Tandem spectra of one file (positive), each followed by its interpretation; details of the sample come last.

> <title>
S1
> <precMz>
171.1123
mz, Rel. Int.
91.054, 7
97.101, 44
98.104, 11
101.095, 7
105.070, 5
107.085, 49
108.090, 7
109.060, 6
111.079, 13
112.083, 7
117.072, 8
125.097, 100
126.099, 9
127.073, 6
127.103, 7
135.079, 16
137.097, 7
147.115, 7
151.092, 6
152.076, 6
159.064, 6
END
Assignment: Peaks explained: 111.079 C7H11O+, 97.101 C7H13+. Best ion formula, uncertain: C8H15N2O2+. Elutes at 183 s.

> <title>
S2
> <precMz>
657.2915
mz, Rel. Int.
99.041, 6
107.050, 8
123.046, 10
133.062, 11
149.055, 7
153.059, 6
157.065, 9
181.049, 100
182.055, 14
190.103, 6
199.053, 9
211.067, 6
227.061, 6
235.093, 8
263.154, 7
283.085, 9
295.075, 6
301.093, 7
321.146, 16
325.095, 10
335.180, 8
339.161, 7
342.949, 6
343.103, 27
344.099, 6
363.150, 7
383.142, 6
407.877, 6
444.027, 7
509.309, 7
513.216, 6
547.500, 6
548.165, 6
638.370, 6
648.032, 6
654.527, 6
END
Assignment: Fragments: 343.103 C15H19O9+, 321.146 C21H21O3+, 181.049 C9H9O4+. Best ion formula, uncertain: C35H45O12+. Estimated probability 0.52. Elutes at 219 s.

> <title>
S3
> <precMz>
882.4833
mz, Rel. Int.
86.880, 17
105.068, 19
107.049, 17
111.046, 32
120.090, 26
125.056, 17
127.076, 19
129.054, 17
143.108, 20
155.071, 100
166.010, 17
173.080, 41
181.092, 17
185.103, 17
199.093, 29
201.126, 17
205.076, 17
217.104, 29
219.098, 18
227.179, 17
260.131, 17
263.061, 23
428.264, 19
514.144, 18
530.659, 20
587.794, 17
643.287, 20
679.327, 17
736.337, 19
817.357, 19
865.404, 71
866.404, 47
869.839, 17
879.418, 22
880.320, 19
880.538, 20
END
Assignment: Fragment formulas: 217.104 C10H17O5+, 173.080 C8H13O4+. Best ion formula, uncertain: C45H72NO16+. Elutes at 318 s.

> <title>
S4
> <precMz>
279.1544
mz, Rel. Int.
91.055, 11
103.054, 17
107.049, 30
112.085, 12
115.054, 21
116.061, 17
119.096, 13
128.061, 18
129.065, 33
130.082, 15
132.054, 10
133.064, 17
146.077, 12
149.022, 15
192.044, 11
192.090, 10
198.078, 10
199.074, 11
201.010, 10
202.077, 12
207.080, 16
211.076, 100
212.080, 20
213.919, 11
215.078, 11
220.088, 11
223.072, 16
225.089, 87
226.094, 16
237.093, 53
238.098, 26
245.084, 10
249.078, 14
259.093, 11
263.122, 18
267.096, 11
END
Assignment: Best ion formula, uncertain: C11H23N2O6+. The call may need more than this one scan. Elutes at 160 s.

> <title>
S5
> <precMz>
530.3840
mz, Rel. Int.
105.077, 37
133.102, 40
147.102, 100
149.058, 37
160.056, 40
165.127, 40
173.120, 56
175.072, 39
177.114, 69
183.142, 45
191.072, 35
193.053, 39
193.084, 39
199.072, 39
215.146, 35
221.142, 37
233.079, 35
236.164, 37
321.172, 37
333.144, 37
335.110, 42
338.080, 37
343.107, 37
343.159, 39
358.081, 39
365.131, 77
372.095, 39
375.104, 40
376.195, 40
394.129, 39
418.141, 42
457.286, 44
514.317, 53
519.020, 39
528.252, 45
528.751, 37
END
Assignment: Main product ions: 147.102 C7H15O3+, 133.102 C10H13+. Best ion formula, uncertain: C32H52NO5+. Elutes at 221 s.

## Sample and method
Organism: Homo sapiens
Acquired on: maXis
Study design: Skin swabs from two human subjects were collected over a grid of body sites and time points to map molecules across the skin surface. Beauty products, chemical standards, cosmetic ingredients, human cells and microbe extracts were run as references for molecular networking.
Sample metadata: material: skin swab
Dataset: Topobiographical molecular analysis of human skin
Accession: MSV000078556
